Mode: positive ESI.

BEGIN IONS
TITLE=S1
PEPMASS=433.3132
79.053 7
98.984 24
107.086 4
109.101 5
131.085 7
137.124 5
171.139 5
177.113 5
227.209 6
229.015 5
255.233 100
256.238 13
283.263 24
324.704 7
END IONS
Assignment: Tentative formulas, best first: C27H45O2S+, score 0.60; C23H45O7+, score 0.09. Assuming C27H45O2S+: assigned ions: 283.263 C18H35O2+, 255.233 C16H31O2+, 131.085 C10H11+, 109.101 C8H13+, 107.086 C8H11+, 79.053 C6H7+. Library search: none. Elutes at 7.6 min.

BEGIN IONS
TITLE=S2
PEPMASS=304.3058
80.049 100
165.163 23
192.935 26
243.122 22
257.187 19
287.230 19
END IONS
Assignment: Fragments with one fitting formula: 80.049 C5H6N+. Formula: undetermined. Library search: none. Elutes at 7.9 min.

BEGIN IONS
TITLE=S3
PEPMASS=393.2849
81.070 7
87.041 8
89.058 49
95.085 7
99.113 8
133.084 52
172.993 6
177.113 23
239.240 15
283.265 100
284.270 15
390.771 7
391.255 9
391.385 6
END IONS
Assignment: Fragments with one fitting formula: 95.085 C7H11+, 81.070 C6H9+. Formula: undetermined. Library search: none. Elutes at 7.5 min.

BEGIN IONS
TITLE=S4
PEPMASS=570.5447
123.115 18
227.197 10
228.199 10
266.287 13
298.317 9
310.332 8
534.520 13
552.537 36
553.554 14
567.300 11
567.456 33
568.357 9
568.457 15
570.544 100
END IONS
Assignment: Best ion formula, uncertain: C35H72NO4+. Elutes at 9.8 min.

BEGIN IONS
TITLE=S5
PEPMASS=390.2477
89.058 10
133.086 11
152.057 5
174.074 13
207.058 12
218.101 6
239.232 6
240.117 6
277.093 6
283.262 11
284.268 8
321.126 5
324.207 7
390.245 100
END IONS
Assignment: Best ion formula, uncertain: C23H36NO2S+. A better scan would help confirm this. Elutes at 7.6 min.

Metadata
Sample origin: Homo sapiens
Mass spectrometer: maXis
Study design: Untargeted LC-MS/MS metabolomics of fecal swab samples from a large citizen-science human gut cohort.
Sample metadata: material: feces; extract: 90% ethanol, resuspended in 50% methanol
Dataset: AmericanGut3K dataset
Tags: Fecal
